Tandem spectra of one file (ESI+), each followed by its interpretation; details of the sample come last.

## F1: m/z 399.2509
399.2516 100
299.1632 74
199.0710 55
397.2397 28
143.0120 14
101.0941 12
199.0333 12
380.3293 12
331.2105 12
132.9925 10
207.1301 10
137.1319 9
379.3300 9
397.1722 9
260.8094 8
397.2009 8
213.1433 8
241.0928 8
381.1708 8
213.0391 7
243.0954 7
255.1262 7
[M+H]+ of C18H39O7P; a weak lead is Tri(butoxyethyl)phosphate, CCCCOCCOP(=O)(OCCOCCCC)OCCOCCCC or something close to it. RT = 8.0 min

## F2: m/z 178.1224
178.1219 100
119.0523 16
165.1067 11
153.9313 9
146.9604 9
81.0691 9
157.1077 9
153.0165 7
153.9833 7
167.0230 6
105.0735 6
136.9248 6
Ion formula probably C11H16NO+. This scan alone may not settle the call. RT = 7.7 min

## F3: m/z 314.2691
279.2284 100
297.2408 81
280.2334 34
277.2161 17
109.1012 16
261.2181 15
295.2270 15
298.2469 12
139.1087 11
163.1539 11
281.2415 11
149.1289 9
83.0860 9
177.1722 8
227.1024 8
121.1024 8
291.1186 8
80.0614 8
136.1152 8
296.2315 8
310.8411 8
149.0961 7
Ion formula probably C18H36NO3+. RT = 7.7 min

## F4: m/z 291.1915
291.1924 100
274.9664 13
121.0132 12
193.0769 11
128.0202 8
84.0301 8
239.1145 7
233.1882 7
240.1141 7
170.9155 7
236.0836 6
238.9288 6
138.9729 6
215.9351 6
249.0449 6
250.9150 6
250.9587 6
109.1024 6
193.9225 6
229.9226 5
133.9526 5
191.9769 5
Ion formula probably C16H28NaO3+. Another ion of the same compound would help confirm this. RT = 7.8 min

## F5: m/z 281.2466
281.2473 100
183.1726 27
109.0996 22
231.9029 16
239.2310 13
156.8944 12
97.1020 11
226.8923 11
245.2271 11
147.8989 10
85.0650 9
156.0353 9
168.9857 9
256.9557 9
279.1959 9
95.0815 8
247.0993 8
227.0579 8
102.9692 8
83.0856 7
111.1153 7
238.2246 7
Ion formula probably C18H33O2+. RT = 8.3 min

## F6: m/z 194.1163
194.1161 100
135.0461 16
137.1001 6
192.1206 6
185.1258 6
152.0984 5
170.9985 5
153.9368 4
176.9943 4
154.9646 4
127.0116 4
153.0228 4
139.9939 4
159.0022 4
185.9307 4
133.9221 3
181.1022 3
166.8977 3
Composition C11H16NO2+; not identified further. This scan alone may not settle the call. RT = 8.6 min

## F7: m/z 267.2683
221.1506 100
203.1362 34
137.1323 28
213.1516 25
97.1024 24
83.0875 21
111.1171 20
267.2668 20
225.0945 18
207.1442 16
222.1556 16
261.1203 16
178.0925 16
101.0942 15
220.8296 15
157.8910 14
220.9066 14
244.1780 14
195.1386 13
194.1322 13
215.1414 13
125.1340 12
Fragments with one fitting formula: 125.1340 C9H17+, 111.1171 C8H15+, 97.1024 C7H13+. No confident formula. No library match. RT = 8.5 min

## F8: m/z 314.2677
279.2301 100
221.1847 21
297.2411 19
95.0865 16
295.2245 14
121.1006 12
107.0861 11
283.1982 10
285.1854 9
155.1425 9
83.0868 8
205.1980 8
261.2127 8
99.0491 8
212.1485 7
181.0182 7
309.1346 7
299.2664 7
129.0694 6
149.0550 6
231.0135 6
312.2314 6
Ion formula probably C18H36NO3+. RT = 7.7 min.
Assigned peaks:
297.2411: C18H33O3+ (loss of NH3)
279.2301: C18H31O2+ (loss of H2O + NH3)
155.1425: C10H19O+
129.0694: C10H9+
121.1006: C9H13+
107.0861: C8H11+
95.0865: C7H11+
83.0868: C6H11+

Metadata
Instrument: maXis
Run type: blank
Title: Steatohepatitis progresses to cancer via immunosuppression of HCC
